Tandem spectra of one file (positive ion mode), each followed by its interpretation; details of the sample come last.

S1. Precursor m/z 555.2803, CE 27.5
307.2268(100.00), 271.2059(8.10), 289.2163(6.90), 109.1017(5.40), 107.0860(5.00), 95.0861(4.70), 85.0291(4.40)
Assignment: Ion C28H43O11+, likely [M+H]+ of C28H42O11; structure open.

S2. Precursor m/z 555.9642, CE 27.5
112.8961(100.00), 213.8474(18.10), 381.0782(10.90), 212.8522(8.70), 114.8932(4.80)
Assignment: Reads as inorganic or metal-containing ion.

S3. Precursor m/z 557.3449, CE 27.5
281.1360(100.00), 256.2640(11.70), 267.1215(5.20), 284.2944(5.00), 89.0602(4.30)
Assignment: No formula scored well. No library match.

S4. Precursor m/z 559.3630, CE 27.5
559.3638(100.00) precursor, 541.3523(48.10), 81.0705(43.99) C6H9+, 67.0551(43.90) C5H7+, 93.0704(39.60) C7H9+, 79.0549(39.21) C6H7+, 91.0549(36.60) C7H7+, 105.0704(29.20) C8H9+, 133.1014(28.30) C10H13+, 95.0861(27.59) C7H11+, 107.0859(25.71) C8H11+, 55.0551(25.10) C4H7+, 119.0858(21.11) C9H11+, 513.3590(17.90) C32H49O5+ (CH2O2 lost), 97.1018(17.50) C7H13+, 121.1014(17.10) C9H13+, 467.3159(16.89) C30H43O4+ (C3H8O3 lost), 109.1015(16.70) C8H13+
Assignment: The ion is C33H51O7+.

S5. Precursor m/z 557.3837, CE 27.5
539.3731(100.00), 557.3840(53.52) precursor, 81.0705(33.11) C6H9+, 67.0551(31.59) C5H7+, 105.0703(29.00) C8H9+, 91.0548(28.91) C7H7+, 93.0704(28.30) C7H9+, 79.0549(25.10) C6H7+, 95.0861(24.40) C7H11+, 119.0859(22.90) C9H11+, 465.3366(22.71) C31H45O3+ (C3H8O3 lost), 131.0857(20.50) C10H11+, 447.3254(20.50), 145.1013(20.30) C11H13+, 169.1014(20.00) C13H13+, 171.1170(17.60) C13H15+, 55.0552(17.10) C4H7+, 143.0857(17.10) C11H11+
Assignment: The ion is C34H53O6+.

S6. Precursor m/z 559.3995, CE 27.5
541.3890(100.00) C34H53O5+ (H2O lost), 67.0551(95.21) C5H7+, 79.0549(94.38) C6H7+, 93.0705(90.28) C7H9+, 81.0706(81.01) C6H9+, 281.1362(77.29), 91.0549(66.60) C7H7+, 335.2579(66.50), 95.0861(52.00) C7H11+, 105.0704(46.00) C8H9+, 281.1747(42.31), 147.1168(34.91) C11H15+, 107.0860(34.11) C8H11+, 119.0858(29.10) C9H11+, 171.1171(28.59) C13H15+, 207.1380(25.29) C13H19O2+, 55.0551(22.50) C4H7+, 121.1014(18.60) C9H13+
Assignment: Tentative composition C34H55O6+.

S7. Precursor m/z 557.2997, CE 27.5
313.2739(100.00) C19H37O3+, 57.0708(47.09) C4H9+, 239.2371(36.60) C16H31O+, 71.0864(34.11) C5H11+, 95.0861(29.71) C7H11+, 85.1019(22.71) C6H13+, 81.0706(19.80) C6H9+, 67.0551(18.10) C5H7+, 83.0863(13.40) C6H11+, 109.1017(12.70) C8H13+, 69.0707(10.20) C5H9+, 97.1019(8.20) C7H13+, 55.0552(7.40) C4H7+, 257.2475(5.70) C16H33O2+, 123.1171(5.60) C9H15+, 57.0345(4.60) C3H5O+, 331.2852(4.40) C19H39O4+
Assignment: Probably SQMG 16:0, C25H48O11S, as [M+H]+.

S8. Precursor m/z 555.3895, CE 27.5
313.2740(100.00) C19H37O3+, 299.1491(87.70) C15H23O6+, 537.3790(61.82) C31H53O7+ (H2O lost), 57.0708(35.89) C4H9+, 67.0551(32.79) C5H7+, 81.0707(30.40) C6H9+, 133.1014(28.71) C10H13+, 71.0863(28.59) C5H11+, 91.0549(23.60) C7H7+, 95.0861(23.00) C7H11+, 55.0552(21.00) C4H7+, 225.1119(19.70), 83.0862(19.40) C6H11+, 93.0706(19.20) C7H9+, 99.0081(17.30) C4H3O3+, 105.0704(17.10) C8H9+, 57.0345(16.80) C3H5O+, 161.0963(16.70) C11H13O+
Assignment: Tentative composition C31H55O8+.

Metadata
Organism listed for the study: Canna indica
MS platform: Q Exactive
Title: Reference metabolome of Canna indica, several tissues, redundant spectra removed
